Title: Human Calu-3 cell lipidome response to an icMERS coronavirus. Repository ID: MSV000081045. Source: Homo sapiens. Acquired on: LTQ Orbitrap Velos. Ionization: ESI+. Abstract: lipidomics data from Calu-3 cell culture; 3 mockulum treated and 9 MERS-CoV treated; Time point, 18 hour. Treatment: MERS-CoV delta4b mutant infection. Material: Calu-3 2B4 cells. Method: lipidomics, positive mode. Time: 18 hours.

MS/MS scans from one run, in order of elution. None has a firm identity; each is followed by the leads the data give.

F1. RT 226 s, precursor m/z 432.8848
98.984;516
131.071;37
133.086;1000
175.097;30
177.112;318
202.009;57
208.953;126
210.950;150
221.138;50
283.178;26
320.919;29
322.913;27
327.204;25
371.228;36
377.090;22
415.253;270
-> Reads as inorganic or metal-containing ion. A better scan would help confirm this.

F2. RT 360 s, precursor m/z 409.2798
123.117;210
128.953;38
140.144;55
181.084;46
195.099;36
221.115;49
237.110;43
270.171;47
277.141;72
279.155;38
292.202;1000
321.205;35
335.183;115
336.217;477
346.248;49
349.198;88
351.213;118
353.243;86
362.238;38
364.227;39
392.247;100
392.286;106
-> Small ions: 140.144 C9H18N+, 123.117 C9H15+. Tentative formulas, best first: C21H37N4O4+ (65% of fragment height).

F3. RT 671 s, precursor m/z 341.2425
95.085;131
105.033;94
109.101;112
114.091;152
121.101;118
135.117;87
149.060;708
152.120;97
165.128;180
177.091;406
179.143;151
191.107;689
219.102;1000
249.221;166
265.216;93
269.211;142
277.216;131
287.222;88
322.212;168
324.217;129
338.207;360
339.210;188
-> Neutral losses: NH3 to 324.217. Tentative formulas, best first: C18H33N2O4+ (65% of fragment height). If C18H33N2O4+: peaks explained: 324.217 C18H30NO4+, 287.222 C16H31O4+, 269.211 C16H29O3+, 265.216 C17H29O2+, 249.221 C17H29O+, 179.143 C12H19O+, 177.091 C11H13O2+, 165.128 C11H17O+, 149.060 C9H9O2+, 135.117 C10H15+, 121.101 C9H13+, 114.091 C6H12NO+, 109.101 C8H13+, 105.033 C7H5O+, 95.085 C7H11+.

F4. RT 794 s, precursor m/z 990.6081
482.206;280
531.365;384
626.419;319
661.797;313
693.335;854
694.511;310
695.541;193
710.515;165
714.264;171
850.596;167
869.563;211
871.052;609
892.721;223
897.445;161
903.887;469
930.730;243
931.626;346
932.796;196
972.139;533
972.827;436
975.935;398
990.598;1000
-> Tentative composition C58H90NO8P2+. Another ion of the same compound would help confirm this. Much of the strong signal is not assigned to this ion.

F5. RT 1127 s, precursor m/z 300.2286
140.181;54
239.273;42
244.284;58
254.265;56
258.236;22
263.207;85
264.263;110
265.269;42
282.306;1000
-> The ion is C18H31NNaO+. Another ion of the same compound would help confirm this. Much of the strong signal is not assigned to this ion.

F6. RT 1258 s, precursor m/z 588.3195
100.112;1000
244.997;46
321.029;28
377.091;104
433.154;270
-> Small ions: 100.112 C6H14N+. Tentative formulas, best first: C29H52NO7P2+ (100% of fragment height).

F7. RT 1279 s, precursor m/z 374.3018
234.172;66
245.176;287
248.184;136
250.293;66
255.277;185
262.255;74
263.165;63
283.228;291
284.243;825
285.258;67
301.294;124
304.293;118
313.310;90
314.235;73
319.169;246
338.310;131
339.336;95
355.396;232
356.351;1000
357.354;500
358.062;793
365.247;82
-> Tentative composition C22H41NNaO2+. Another ion of the same compound would help confirm this.

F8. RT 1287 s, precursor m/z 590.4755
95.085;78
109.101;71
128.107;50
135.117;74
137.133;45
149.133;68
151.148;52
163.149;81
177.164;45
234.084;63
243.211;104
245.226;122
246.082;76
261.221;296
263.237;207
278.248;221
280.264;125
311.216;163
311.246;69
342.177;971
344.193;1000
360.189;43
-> Small ions: 163.149 C12H19+, 151.148 C11H19+, 149.133 C11H17+, 135.117 C10H15+, 109.101 C8H13+, 95.085 C7H11+.

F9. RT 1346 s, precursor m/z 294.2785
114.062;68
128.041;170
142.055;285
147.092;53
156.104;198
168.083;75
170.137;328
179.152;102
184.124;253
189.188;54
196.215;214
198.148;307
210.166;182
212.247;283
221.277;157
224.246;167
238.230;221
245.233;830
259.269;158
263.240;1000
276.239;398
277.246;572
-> The ion is C19H36NO+. A better scan would help confirm this. Much of the strong signal is not assigned to this ion.

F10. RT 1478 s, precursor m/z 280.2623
95.085;68 <C7H11+>
97.101;32 <C7H13+>
105.071;32 <C8H9+>
109.101;97 <C8H13+>
114.090;39 <C6H12NO+>
121.101;34 <C9H13+>
123.117;59 <C9H15+>
142.122;42 <C8H16NO+>
147.117;28 <C11H15+>
149.131;36
159.952;24
161.036;26
163.149;35 <C12H19+>
245.226;194 <C18H29+ (loss of H2O + NH3)>
263.237;192 <C18H31O+ (loss of NH3)>
280.264;1000 <C18H34NO+ precursor>
-> Likely formula C18H33NO ([M+H]+, ion C18H34NO+).

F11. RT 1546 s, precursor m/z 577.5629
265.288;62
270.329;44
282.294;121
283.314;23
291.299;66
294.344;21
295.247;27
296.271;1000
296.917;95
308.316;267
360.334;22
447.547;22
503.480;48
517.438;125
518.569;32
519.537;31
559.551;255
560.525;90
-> Tentative formulas, best first: C37H73N2O2+ (23% of fragment height).

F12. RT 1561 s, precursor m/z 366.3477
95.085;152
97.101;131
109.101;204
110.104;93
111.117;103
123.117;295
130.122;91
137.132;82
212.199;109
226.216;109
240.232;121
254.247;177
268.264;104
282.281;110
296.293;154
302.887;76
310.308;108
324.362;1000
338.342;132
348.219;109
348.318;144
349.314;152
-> Small ions: 137.132 C10H17+, 123.117 C9H15+, 111.117 C8H15+, 109.101 C8H13+, 97.101 C7H13+.

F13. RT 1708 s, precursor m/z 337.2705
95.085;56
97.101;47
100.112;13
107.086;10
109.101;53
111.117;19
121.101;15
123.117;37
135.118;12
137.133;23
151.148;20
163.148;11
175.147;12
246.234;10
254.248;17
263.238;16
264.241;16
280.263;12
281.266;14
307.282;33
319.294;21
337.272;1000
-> Small ions: 137.133 C10H17+, 135.118 C10H15+, 123.117 C9H15+, 121.101 C9H13+, 111.117 C8H15+, 109.101 C8H13+, 107.086 C8H11+, 100.112 C6H14N+, 97.101 C7H13+, 95.085 C7H11+.

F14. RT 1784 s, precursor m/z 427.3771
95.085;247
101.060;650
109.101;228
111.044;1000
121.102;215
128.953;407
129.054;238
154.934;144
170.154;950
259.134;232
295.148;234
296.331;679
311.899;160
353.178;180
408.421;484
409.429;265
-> Tentative composition C26H51O4+.

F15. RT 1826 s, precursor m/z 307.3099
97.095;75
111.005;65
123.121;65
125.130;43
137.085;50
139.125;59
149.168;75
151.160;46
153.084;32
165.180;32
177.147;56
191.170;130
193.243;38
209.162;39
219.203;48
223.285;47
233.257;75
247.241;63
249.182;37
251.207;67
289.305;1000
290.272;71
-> Tentative composition C20H39N2+. Much of the strong signal is not assigned to this ion.

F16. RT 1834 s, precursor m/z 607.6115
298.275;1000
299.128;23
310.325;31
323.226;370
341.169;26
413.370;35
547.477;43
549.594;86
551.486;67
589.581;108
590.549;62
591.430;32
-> Tentative formulas, best first: C39H79N2O2+ (46% of fragment height). The first would be C39H78N2O2 as [M+H]+.

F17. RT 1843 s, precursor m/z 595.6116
132.053;21
206.980;30
284.295;130 <C18H38NO+>
298.311;1000 <C19H40NO+>
299.174;21
312.330;52
374.726;20
415.358;81
425.709;20
427.895;20
433.368;48
462.713;20
-> The ion is C38H79N2O2+. A better scan would help confirm this.

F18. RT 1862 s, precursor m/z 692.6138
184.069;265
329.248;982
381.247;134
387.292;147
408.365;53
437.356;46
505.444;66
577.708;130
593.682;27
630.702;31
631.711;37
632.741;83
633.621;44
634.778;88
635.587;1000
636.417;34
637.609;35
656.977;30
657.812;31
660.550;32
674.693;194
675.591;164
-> Neutral losses: NH3 to 675.591. Tentative formulas, best first: C43H82NO5+ (37% of fragment height).

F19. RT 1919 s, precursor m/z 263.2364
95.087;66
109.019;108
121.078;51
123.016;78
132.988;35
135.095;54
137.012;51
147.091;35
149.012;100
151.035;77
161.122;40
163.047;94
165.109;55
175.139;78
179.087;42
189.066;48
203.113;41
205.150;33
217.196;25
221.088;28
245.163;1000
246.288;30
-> The ion is C18H31O+. A better scan would help confirm this. Much of the strong signal is not assigned to this ion.

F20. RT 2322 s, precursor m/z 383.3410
123.116;59 <C9H15+>
133.056;56
135.147;57
247.225;64
253.204;128
255.217;63
257.169;75
259.254;74
263.246;57
271.304;64
281.269;117
295.324;131
299.239;142
311.349;109
323.274;554 <C24H35+ (loss of C2H8N2)>
327.114;71
340.413;61
341.415;84
347.366;149
364.379;380
365.309;1000 <C26H39N+•>
366.370;62
-> Tentative composition C26H43N2+.

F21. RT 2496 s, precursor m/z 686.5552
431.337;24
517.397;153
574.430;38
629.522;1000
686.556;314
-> Tentative formulas, best first: C39H76NO8+ (100% of fragment height). The first would be C39H75NO8 as [M+H]+.

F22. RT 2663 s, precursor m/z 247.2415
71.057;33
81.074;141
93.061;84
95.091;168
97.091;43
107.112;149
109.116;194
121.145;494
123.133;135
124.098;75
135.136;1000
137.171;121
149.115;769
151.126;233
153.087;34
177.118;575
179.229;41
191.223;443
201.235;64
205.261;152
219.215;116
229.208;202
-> The ion is C18H31+. A better scan would help confirm this. Much of the strong signal is not assigned to this ion.
